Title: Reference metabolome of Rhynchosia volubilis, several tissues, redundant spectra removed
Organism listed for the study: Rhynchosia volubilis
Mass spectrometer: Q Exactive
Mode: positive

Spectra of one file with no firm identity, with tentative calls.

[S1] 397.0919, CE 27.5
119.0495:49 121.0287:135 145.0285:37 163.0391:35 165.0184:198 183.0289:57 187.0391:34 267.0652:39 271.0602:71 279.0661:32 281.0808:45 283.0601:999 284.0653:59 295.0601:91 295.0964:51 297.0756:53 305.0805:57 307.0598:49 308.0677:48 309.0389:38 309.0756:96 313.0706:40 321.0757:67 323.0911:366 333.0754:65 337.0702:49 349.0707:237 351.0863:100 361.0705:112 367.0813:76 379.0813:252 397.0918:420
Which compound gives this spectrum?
C21H17O8+; most likely C21H16O8 as [M+H]+. No structure assigned. Confidence 0.77.
Fragment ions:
119.0495 C8H7O+
121.0287 C7H5O2+
165.0184 C8H5O4+
183.0289 C8H7O5+
271.0602 C15H11O5+
281.0808 C17H13O4+
283.0601 C16H11O5+
295.0601 C17H11O5+
295.0964 C18H15O4+
297.0756 C17H13O5+
305.0805 C19H13O4+ loss of C2H4O4
307.0598 C18H11O5+ loss of C3H6O3
309.0756 C18H13O5+ loss of C3H4O3
313.0706 C17H13O6+ loss of C4H4O2
321.0757 C19H13O5+ loss of C2H4O3
323.0911 C19H15O5+ loss of C2H2O3
333.0754 C20H13O5+ loss of CH2O2 + H2O
349.0707 C20H13O6+ loss of CH4O2
351.0863 C20H15O6+ loss of CH2O2
361.0705 C21H13O6+ loss of 2 H2O
367.0813 C20H15O7+ loss of CH2O
379.0813 C21H15O7+ loss of H2O
397.0918 precursor

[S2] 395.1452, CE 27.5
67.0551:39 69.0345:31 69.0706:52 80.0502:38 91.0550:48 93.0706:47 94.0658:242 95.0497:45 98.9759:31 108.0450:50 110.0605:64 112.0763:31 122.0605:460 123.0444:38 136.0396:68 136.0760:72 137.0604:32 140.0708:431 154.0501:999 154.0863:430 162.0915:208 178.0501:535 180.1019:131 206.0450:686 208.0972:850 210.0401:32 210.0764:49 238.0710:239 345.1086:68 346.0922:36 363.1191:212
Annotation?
Best ion formula, uncertain: C18H23N2O8+. Confidence 0.78.
Fragment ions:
69.0706 C5H9+
91.0550 C7H7+
93.0706 C7H9+
94.0658 C6H8N+
95.0497 C6H7O+
108.0450 C6H6NO+
110.0605 C6H8NO+
122.0605 C7H8NO+
136.0396 C7H6NO2+
136.0760 C8H10NO+
140.0708 C7H10NO2+
154.0501 C7H8NO3+
154.0863 C8H12NO2+
162.0915 C10H12NO+
178.0501 C9H8NO3+
180.1019 C10H14NO2+
206.0450 C10H8NO4+
208.0972 C11H14NO3+
210.0764 C10H12NO4+
238.0710 C11H12NO5+
345.1086 C17H17N2O6+ loss of CH6O2
363.1191 C17H19N2O7+ loss of CH4O

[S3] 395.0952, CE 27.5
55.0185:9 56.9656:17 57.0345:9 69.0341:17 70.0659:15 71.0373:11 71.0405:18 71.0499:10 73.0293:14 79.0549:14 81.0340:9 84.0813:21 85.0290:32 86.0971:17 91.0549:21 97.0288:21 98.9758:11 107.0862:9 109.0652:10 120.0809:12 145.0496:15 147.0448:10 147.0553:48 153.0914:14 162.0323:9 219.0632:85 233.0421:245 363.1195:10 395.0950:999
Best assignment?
Neutral losses: C6H10O5 to 233.0421, C6H8O6 to 219.0632. Small ions: 153.0914 C9H13O2+, 147.0553 C8H7N2O+, 145.0496 C6H9O4+, 97.0288 C5H5O2+, 85.0290 C4H5O2+, 84.0813 C5H10N+. Candidate ion formulas, none certain: C14H15N6O8+ (58% of fragment height). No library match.

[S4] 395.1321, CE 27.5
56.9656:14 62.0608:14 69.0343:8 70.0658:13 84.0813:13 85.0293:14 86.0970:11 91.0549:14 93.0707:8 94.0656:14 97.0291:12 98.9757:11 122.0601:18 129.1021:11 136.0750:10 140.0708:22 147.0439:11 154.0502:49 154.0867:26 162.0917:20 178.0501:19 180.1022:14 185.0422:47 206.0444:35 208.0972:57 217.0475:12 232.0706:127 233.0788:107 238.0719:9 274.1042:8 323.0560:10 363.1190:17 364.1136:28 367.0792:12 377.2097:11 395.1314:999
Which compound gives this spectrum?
Neutral losses: C6H10O5 to 233.0788. Small ions: 154.0867 C8H12NO2+, 154.0502 C7H8NO3+, 140.0708 C7H10NO2+, 129.1021 C6H13N2O+, 122.0601 C7H8NO+, 94.0656 C6H8N+, 86.0970 C5H12N+, 84.0813 C5H10N+. Formula: undetermined. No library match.

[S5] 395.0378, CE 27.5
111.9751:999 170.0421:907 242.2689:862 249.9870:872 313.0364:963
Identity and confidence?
Best ion formula, uncertain: C18H12NaO9+.

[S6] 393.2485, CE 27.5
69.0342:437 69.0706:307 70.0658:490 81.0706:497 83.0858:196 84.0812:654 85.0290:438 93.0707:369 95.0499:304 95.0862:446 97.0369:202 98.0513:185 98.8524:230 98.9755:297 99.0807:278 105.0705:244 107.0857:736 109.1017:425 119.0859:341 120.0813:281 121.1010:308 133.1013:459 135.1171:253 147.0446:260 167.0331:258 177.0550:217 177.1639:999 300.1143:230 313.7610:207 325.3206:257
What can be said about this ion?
Small ions: 135.1171 C10H15+, 133.1013 C10H13+, 121.1010 C9H13+, 120.0813 C8H10N+, 119.0859 C9H11+, 109.1017 C8H13+, 107.0857 C8H11+, 105.0705 C8H9+, 99.0807 C6H11O+, 85.0290 C4H5O2+, 84.0812 C5H10N+, 83.0858 C6H11+. Commonly read as 120.0813 (phenylalanine immonium), 84.0812 (lysine or pipecolate immonium), though other structures fit. Formula: undetermined. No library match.

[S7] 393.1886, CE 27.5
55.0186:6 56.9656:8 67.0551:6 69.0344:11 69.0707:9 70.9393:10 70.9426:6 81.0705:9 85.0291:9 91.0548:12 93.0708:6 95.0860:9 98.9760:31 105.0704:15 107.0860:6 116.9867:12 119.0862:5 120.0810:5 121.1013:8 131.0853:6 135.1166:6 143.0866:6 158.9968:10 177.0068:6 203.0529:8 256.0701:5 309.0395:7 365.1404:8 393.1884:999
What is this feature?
Small ions: 135.1166 C10H15+, 121.1013 C9H13+, 120.0810 C8H10N+, 107.0860 C8H11+, 105.0704 C8H9+, 95.0860 C7H11+, 91.0548 C7H7+, 81.0705 C6H9+. Commonly read as 120.0810 (phenylalanine immonium), 91.0548 (benzyl or tropylium), though other structures fit. Formula: undetermined. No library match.

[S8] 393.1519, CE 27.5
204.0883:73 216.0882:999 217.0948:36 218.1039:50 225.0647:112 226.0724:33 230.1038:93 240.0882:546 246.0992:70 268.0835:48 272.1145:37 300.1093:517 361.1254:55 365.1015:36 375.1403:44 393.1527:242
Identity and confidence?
[M+H]+ of C16H20N6O6; best candidate, uncertain: COC(=O)NC(C(=O)OC)C(O)Cc1c(C)nc2n(C)c3nc[nH]c3c(=O)n12. Confidence 0.66.
Fragment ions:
204.0883 C9H10N5O+
216.0882 C10H10N5O+
218.1039 C10H12N5O+
225.0647 C11H7N5O+•
230.1038 C11H12N5O+
240.0882 C12H10N5O+
246.0992 C11H12N5O2+
268.0835 C13H10N5O2+
300.1093 C14H14N5O3+ loss of C2H7NO3
361.1254 C15H17N6O5+ loss of CH4O
393.1527 precursor
Ranked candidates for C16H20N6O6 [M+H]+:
66% COC(=O)NC(C(=O)OC)C(O)Cc1c(C)nc2n(C)c3nc[nH]c3c(=O)n12
3% COC(=O)NC(CC(O)c1c(C)nc2n(C)c3nc[nH]c3c(=O)n12)C(=O)OC (in silico)
31% something else

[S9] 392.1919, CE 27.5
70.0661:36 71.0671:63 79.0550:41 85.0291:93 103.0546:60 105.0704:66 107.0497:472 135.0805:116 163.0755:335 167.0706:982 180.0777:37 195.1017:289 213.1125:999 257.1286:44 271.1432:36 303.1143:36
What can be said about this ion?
Tentatively Dihydrosyringin, COc1cc(CCCO)cc(OC)c1OC1OC(CO)C(O)C(O)C1O or a related isomer (C17H26O9, [M+NH4]+). Confidence 0.58.
Fragment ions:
79.0550 C6H7+
85.0291 C4H5O2+
103.0546 C8H7+
105.0704 C8H9+
107.0497 C7H7O+
135.0805 C9H11O+
163.0755 C10H11O2+
167.0706 C9H11O3+
195.1017 C11H15O3+
213.1125 C11H17O4+
Ranked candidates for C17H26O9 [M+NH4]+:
58% Dihydrosyringin, COc1cc(CCCO)cc(OC)c1OC1OC(CO)C(O)C(O)C1O
42% something else

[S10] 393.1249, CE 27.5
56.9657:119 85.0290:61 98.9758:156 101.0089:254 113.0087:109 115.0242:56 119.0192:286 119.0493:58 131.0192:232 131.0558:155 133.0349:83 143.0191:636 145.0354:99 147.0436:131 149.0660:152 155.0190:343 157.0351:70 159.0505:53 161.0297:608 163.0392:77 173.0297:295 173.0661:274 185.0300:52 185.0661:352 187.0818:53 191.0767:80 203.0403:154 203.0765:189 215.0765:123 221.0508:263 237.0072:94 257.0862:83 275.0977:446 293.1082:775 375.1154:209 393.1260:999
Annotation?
Neutral losses: H2O to 375.1154. Small ions: 85.0290 C4H5O2+. Formula: undetermined. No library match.

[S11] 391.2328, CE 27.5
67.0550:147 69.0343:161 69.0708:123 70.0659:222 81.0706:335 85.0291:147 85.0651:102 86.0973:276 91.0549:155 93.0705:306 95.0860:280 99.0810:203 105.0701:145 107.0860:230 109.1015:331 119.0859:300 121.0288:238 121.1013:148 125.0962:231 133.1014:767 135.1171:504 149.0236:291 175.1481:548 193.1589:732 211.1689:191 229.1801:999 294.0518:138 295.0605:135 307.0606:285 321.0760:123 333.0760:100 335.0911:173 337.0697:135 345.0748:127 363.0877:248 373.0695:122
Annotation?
Neutral losses: C6H10O5 to 229.1801, C6H12O6 to 211.1689. Small ions: 135.1171 C10H15+, 133.1014 C10H13+, 125.0962 C8H13O+, 121.1013 C9H13+, 119.0859 C9H11+, 109.1015 C8H13+, 107.0860 C8H11+, 105.0701 C8H9+, 99.0810 C6H11O+, 95.0860 C7H11+, 93.0705 C7H9+, 85.0651 C5H9O+. Formula: undetermined. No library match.

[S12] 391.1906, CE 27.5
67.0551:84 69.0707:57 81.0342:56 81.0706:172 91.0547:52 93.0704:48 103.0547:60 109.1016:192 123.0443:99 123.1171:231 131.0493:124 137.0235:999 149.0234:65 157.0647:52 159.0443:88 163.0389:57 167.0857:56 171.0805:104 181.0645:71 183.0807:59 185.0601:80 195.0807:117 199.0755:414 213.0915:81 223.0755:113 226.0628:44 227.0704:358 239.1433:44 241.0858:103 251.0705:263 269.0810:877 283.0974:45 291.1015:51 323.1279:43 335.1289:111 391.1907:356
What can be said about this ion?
C25H27O4+; most likely C25H26O4 as [M+H]+. No structure assigned. Confidence 0.80.
Fragment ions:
67.0551 C5H7+
69.0707 C5H9+
81.0342 C5H5O+
81.0706 C6H9+
91.0547 C7H7+
93.0704 C7H9+
103.0547 C8H7+
109.1016 C8H13+
123.0443 C7H7O2+
123.1171 C9H15+
131.0493 C9H7O+
137.0235 C7H5O3+
149.0234 C8H5O3+
157.0647 C11H9O+
159.0443 C10H7O2+
163.0389 C9H7O3+
167.0857 C13H11+
171.0805 C12H11O+
181.0645 C13H9O+
183.0807 C13H11O+
185.0601 C12H9O2+
195.0807 C14H11O+
199.0755 C13H11O2+
213.0915 C14H13O2+
223.0755 C15H11O2+
227.0704 C14H11O3+
239.1433 C17H19O+
241.0858 C15H13O3+
251.0705 C16H11O3+
269.0810 C16H13O4+
283.0974 C17H15O4+
291.1015 C19H15O3+
323.1279 C20H19O4+ loss of C5H8
335.1289 C21H19O4+ loss of C4H8
391.1907 precursor

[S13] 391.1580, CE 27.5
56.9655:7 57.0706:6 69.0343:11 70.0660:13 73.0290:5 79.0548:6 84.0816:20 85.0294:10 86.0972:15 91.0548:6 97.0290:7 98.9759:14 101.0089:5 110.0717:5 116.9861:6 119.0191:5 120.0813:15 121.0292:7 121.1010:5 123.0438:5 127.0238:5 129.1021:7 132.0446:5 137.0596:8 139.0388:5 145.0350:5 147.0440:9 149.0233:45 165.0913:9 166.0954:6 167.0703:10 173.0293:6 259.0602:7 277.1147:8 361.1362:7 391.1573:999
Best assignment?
Small ions: 165.0913 C10H13O2+, 149.0233 C8H5O3+, 139.0388 C7H7O3+, 129.1021 C6H13N2O+, 121.1010 C9H13+, 120.0813 C8H10N+, 110.0717 C5H8N3+, 97.0290 C5H5O2+, 91.0548 C7H7+, 79.0548 C6H7+, 73.0290 C3H5O2+. Commonly read as 149.0233 (phthalate), 120.0813 (phenylalanine immonium), though other structures fit. Formula: undetermined. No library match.

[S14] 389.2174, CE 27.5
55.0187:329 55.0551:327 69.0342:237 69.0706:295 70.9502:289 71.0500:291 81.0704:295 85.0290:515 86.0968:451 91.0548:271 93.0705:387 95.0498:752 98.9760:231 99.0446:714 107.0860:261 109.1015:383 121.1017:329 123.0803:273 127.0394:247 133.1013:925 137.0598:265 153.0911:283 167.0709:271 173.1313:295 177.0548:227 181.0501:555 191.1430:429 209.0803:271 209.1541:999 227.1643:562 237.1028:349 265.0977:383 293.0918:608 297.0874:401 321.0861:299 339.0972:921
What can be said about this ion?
Neutral losses: C6H10O5 to 227.1643, C6H12O6 to 209.1541. Small ions: 167.0709 C9H11O3+, 137.0598 C8H9O2+, 133.1013 C10H13+, 127.0394 C6H7O3+, 123.0803 C8H11O+, 121.1017 C9H13+, 109.1015 C8H13+, 107.0860 C8H11+, 99.0446 C5H7O2+, 93.0705 C7H9+, 91.0548 C7H7+, 86.0968 C5H12N+, 85.0290 C4H5O2+, 81.0704 C6H9+. Commonly read as 91.0548 (benzyl or tropylium), 86.0968 (leucine or isoleucine immonium), though other structures fit. Formula: undetermined. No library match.

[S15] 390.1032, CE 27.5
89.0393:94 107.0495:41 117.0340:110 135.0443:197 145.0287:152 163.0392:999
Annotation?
[M+NH4]+ of C15H16O11; best candidate, uncertain: 2-O-caffeoylglucaric acid, O=C(C=Cc1ccc(O)c(O)c1)OC(C(=O)O)C(O)C(O)C(O)C(=O)O. Confidence 0.56.
Fragment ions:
89.0393 C7H5+
107.0495 C7H7O+
117.0340 C8H5O+
135.0443 C8H7O2+
145.0287 C9H5O2+
163.0392 C9H7O3+
Ranked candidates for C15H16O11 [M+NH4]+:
56% 2-O-caffeoylglucaric acid, O=C(C=Cc1ccc(O)c(O)c1)OC(C(=O)O)C(O)C(O)C(O)C(=O)O
6% O=C(C=Cc1ccc(O)c(O)c1)OC(=O)C(O)C(O)C(O)C(O)C(=O)O
4% 2-caffeoylaltraric acid, O=C(O)C(O)C(O)C(O)C(O)(C(=O)O)C(=O)C=Cc1ccc(O)c(O)c1
34% something else

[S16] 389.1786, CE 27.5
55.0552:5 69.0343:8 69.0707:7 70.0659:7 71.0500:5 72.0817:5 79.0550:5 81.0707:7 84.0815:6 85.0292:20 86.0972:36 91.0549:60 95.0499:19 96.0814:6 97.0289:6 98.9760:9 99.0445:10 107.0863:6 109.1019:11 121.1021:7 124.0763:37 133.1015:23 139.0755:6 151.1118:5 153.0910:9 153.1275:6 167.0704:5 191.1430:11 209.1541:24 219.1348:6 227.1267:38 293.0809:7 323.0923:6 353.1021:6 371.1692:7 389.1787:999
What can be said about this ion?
Neutral losses: H2O to 371.1692, C6H10O5 to 227.1267. Small ions: 153.1275 C10H17O+, 151.1118 C10H15O+, 139.0755 C8H11O2+, 133.1015 C10H13+, 124.0763 C7H10NO+, 99.0445 C5H7O2+, 97.0289 C5H5O2+, 96.0814 C6H10N+. Formula: undetermined. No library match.
